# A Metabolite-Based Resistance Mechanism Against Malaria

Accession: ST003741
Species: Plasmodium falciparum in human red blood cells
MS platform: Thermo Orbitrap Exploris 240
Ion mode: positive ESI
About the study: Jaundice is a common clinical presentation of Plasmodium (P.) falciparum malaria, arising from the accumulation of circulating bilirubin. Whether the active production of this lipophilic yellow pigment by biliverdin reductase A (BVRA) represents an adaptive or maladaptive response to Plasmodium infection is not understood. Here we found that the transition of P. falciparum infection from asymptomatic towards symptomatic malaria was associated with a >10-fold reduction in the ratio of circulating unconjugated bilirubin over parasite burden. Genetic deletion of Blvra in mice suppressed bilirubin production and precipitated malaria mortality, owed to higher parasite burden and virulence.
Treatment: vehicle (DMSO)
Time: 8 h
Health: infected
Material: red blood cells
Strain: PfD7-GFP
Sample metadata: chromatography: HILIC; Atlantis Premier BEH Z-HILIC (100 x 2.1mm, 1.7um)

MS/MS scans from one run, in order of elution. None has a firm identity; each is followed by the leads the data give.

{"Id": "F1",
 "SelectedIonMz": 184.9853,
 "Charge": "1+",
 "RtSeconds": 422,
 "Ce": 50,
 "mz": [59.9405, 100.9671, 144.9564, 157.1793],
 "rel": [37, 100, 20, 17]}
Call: Reads as inorganic or metal-containing ion. A better scan would help confirm this.

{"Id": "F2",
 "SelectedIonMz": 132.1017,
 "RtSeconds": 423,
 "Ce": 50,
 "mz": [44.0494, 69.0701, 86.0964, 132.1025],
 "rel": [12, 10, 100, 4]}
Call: [M+H]+ of C6H13NO2; probably Leucine, CC(C)CC(N)C(=O)O or a near isomer. Class: Carboxylic acids and derivatives.
Possible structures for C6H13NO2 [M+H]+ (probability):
  0.41 Leucine, CC(C)CC(N)C(=O)O
  0.59 something else
Peak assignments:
  44.0494 = C2H6N+ (loss of C4H8O2)
  69.0701 = C5H9+ (loss of CH5NO2)
  86.0964 = C5H12N+ (loss of CH2O2)
  132.1025 = C6H14NO2+ (precursor)

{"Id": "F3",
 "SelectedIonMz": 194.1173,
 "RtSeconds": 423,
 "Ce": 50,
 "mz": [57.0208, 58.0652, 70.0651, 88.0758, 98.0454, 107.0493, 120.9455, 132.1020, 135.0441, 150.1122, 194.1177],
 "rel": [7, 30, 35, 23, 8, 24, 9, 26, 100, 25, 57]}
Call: Mass differences fit C3H9N to 135.0441. Small ions: 107.0493 C7H7O+, 88.0758 C4H10NO+, 70.0651 C4H8N+, 58.0652 C3H8N+. Often a marker: 70.0651 (proline immonium); isomers are possible. No formula scored well. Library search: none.

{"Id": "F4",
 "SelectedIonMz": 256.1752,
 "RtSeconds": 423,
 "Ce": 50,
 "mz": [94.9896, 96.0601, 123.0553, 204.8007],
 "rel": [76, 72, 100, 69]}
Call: Ion formula probably C10H26NO6+. Another ion of the same compound would help confirm this. Some main peaks are unassigned, so the spectrum may be mixed.

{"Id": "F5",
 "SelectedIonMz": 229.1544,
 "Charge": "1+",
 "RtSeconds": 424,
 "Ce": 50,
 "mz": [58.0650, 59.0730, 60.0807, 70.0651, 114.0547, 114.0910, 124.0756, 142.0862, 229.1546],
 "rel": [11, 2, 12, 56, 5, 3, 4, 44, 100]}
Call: Tentatively Tmap, CC(C(=O)N1CCCC1C(=O)[O-])[N+](C)(C)C (C11H21N2O3, [M]+). Class: Carboxylic acids and derivatives.
Possible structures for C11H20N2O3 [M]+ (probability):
  0.70 Tmap, CC(C(=O)N1CCCC1C(=O)[O-])[N+](C)(C)C
  0.30 something else
Peak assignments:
  58.0650 = C3H8N+ (loss of C8H13NO3)
  60.0807 = C3H10N+ (loss of C8H11NO3)
  70.0651 = C4H8N+ (loss of C7H13NO3)
  114.0547 = C5H8NO2+ (loss of C6H13NO)
  114.0910 = C6H12NO+ (loss of C5H9NO2)
  124.0756 = C7H10NO+ (loss of C4H11NO2)
  142.0862 = C7H12NO2+ (loss of C4H9NO)
  229.1546 = C11H21N2O3+ (precursor)

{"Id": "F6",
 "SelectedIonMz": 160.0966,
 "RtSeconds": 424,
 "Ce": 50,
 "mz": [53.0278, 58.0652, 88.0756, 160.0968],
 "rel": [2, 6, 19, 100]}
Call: C7H14NO3+; most likely C7H13NO3 as [M+H]+. No structure assigned.
Peak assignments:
  58.0652 = C3H8N+ (loss of C4H6O3)
  88.0756 = C4H10NO+ (loss of C3H4O2)
  160.0968 = C7H14NO3+ (precursor)

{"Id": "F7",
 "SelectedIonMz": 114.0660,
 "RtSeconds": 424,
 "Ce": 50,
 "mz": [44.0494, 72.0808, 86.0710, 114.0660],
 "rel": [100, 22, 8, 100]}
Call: [M+H]+ of C4H7N3O, probably Creatinine, CN1CC(=O)NC1=N. Class: Carboxylic acids and derivatives.
Possible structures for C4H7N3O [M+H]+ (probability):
  0.87 Creatinine, CN1CC(=O)NC1=N
  0.13 something else
Peak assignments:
  44.0494 = C2H6N+ (loss of C2H2N2O)
  86.0710 = C3H8N3+ (loss of CO)
  114.0660 = C4H8N3O+ (precursor)

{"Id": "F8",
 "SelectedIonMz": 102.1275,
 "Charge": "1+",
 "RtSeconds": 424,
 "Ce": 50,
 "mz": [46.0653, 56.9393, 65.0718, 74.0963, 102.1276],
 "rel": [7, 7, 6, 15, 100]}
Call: C6H16N+; most likely C6H15N as [M+H]+. No structure assigned. Class: Organonitrogen compounds.
Possible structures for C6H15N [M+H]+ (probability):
  0.49 Triethylamine, CCN(CC)CC
  0.08 hexylamine, CCCCCCN
  0.43 something else
Peak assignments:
  46.0653 = C2H8N+ (loss of C4H8)
  74.0963 = C4H12N+ (loss of C2H4)
  102.1276 = C6H16N+ (precursor)
